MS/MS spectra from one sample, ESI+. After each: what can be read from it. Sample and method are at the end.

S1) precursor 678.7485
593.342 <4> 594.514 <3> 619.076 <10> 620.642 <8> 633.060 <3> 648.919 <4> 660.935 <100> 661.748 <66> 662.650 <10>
Likely inorganic or metal-containing ion. A better scan would help confirm this. Estimated probability 0.76. RT 79.2 min.

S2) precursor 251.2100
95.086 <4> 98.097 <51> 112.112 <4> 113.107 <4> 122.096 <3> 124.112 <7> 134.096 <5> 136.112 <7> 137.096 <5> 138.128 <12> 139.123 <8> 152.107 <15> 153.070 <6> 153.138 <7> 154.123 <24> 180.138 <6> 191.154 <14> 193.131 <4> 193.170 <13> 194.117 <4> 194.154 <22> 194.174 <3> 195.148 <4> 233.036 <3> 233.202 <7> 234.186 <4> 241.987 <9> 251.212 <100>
Tentative formulas, best first: C15H27N2O+, score 0.87. If right, neutral C15H26N2O, [M+H]+. Assuming C15H27N2O+: peaks explained: 234.186 C15H24NO+, 233.202 C15H25N2+, 195.148 C11H19N2O+, 194.154 C12H20NO+, 193.170 C12H21N2+, 191.154 C12H19N2+, 180.138 C11H18NO+, 154.123 C9H16NO+, 153.138 C9H17N2+, 152.107 C9H14NO+, 139.123 C8H15N2+, 138.128 C9H16N+, 137.096 C9H13O+, 136.112 C9H14N+, 134.096 C9H12N+, 124.112 C8H14N+, 122.096 C8H12N+, 113.107 C6H13N2+, 112.112 C7H14N+, 98.097 C6H12N+, 95.086 C7H11+. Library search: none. RT 79.2 min.

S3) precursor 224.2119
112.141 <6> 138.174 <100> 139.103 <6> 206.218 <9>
Ion formula C13H26N3+; adduct and structure open. A better scan would help confirm this. Much of the strong signal is not assigned to this ion. RT 79.3 min.

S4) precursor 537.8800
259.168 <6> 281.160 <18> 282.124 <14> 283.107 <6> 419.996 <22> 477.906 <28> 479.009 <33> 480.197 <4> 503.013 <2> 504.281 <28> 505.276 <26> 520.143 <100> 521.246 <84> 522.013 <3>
Likely inorganic or metal-containing ion. A better scan would help confirm this. Estimated probability 0.78. RT 79.3 min.

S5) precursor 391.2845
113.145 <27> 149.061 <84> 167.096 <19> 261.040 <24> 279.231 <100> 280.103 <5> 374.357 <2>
Tentative composition C24H39O4+. A better scan would help confirm this. RT 79.4 min.

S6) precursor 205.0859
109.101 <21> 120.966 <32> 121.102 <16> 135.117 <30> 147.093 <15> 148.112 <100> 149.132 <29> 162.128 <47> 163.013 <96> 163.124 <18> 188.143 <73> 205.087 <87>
By mass alone: 121.102 C9H13+. No formula scored well. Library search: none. RT 79.4 min.

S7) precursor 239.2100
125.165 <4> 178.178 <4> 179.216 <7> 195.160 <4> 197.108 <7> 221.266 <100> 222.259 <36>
Ion formula C14H27N2O+; adduct and structure open. A better scan would help confirm this. Much of the strong signal is not assigned to this ion. RT 79.4 min.

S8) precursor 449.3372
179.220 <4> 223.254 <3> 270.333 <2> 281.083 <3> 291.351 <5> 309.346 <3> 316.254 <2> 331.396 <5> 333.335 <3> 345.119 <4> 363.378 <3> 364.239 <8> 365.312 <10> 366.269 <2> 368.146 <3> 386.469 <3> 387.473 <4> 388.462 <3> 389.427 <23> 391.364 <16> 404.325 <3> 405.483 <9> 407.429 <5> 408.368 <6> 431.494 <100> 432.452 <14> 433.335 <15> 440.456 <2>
Tentative composition C26H45N2O4+. A better scan would help confirm this. Much of the strong signal is not assigned to this ion. RT 79.4 min.

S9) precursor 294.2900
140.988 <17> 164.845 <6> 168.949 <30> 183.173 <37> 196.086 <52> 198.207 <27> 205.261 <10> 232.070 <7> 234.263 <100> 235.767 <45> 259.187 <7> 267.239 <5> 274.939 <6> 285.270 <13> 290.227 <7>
Ion formula C18H36N3+; adduct and structure open. A better scan would help confirm this. Much of the strong signal is not assigned to this ion. RT 79.6 min.

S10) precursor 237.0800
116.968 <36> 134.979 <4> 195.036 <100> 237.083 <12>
Probably not a sample metabolite as such: calcium adduct ion, CaC8H21O3S+. Estimated probability 0.93. RT 79.6 min.

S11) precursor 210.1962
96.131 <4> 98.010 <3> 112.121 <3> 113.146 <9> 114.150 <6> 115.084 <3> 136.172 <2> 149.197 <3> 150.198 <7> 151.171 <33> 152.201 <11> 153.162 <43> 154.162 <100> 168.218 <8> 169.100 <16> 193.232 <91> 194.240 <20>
Ion formula C12H24N3+; adduct and structure open. A better scan would help confirm this. Much of the strong signal is not assigned to this ion. RT 79.7 min.

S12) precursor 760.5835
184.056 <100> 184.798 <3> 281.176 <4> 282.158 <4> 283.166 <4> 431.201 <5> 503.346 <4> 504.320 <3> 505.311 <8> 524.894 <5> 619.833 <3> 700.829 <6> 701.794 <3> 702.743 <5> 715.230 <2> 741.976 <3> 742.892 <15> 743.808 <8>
Ion formula C42H83NO8P+; adduct and structure open. A better scan would help confirm this. RT 79.7 min.

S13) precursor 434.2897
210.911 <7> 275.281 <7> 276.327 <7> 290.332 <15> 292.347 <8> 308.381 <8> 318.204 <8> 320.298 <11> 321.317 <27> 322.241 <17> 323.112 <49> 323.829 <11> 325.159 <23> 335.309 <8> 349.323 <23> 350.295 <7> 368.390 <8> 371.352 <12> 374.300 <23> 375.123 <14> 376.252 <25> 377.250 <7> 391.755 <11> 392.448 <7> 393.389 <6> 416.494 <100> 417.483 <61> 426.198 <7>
Tentative composition C25H40NO5+. Much of the strong signal is not assigned to this ion. RT 79.8 min.

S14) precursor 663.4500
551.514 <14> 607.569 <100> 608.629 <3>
Ion formula C42H64O4P+; adduct and structure open. A better scan would help confirm this. Much of the strong signal is not assigned to this ion. RT 79.9 min.

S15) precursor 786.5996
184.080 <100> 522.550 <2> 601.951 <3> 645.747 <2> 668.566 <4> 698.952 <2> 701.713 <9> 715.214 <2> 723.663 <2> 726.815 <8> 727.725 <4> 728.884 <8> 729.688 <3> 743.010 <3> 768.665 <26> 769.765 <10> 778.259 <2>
Tentative composition C44H85NO8P+. RT 80.1 min.

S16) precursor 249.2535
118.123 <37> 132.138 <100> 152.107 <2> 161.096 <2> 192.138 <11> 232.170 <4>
By mass alone: 132.138 C7H18NO+, 118.123 C6H16NO+. No formula scored well. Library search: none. RT 80.2 min.

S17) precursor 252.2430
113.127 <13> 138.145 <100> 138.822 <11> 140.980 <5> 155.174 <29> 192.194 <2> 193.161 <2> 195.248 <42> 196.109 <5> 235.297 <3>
Ion formula C15H30N3+; adduct and structure open. A better scan would help confirm this. Much of the strong signal is not assigned to this ion. RT 80.2 min.

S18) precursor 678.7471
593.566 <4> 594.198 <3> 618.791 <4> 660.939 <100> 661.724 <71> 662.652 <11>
Likely inorganic or metal-containing ion. A better scan would help confirm this. Estimated probability 0.69. RT 80.2 min.

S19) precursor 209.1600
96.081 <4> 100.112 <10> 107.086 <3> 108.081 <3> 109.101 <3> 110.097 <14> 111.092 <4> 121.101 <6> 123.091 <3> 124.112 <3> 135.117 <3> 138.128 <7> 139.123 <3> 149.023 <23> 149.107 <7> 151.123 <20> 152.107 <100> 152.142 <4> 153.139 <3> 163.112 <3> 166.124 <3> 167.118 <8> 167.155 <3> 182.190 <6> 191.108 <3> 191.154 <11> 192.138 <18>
No formula scored well. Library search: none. RT 80.2 min.

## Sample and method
Source: Homo sapiens
MS platform: LTQ Orbitrap Velos
Preparation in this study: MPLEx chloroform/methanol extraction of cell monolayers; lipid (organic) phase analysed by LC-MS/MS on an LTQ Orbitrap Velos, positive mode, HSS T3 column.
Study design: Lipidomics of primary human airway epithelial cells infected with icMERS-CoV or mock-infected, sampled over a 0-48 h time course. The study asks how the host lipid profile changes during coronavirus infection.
Material: primary human airway epithelial cells
Method: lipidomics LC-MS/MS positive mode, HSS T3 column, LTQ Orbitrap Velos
Treatment: mock infection
Time: 24 h
Title: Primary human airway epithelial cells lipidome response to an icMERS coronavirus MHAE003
